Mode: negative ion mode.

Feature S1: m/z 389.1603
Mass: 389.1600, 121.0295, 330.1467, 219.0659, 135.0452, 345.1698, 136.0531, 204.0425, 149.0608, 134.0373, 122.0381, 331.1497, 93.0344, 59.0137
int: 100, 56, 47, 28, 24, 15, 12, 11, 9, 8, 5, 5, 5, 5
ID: Tentatively COc1cc(CC(C(=O)O)C(CO)Cc2ccc(OC)c(OC)c2)ccc1O or a related isomer (C21H26O7, [M-H]-). (p = 0.51). CE 27.5.
Peak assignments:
  59.0137 C2H3O2-
  93.0344 C6H5O-
  121.0295 C7H5O2-
  134.0373 C8H6O2-•
  135.0452 C8H7O2-
  136.0531 C8H8O2-•
  149.0608 C9H9O2-
  204.0425 C11H8O4-•
  219.0659 C12H11O4-
  389.1600 C21H25O7- (precursor)
Structure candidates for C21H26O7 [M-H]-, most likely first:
  0.33 COc1cc(CC(C(=O)O)C(CO)Cc2ccc(OC)c(OC)c2)ccc1O
  0.04 COc1cc(CC(CO)C(Cc2ccc(OC)c(OC)c2)C(=O)O)ccc1O (in silico)
  0.63 other

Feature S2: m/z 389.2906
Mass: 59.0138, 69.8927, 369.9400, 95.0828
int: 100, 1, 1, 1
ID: C21H41O6-; most likely C21H42O6 as [M-H]-. No structure assigned. (p = 0.70). CE 27.5.
Peak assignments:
  59.0138 C2H3O2-

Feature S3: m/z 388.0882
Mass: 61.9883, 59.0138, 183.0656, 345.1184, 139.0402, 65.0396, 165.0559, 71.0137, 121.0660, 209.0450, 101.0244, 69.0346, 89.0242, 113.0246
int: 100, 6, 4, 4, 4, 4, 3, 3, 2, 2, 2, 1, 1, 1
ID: Best ion formula, uncertain: C15H18NO11-. (p = 0.59). CE 27.5.
Peak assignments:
  59.0138 C2H3O2-

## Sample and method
Source given for the study: Forsythia viridissima
Acquired on: Q Exactive
Project: Reference metabolome of Forsythia viridissima, several tissues, redundant spectra removed
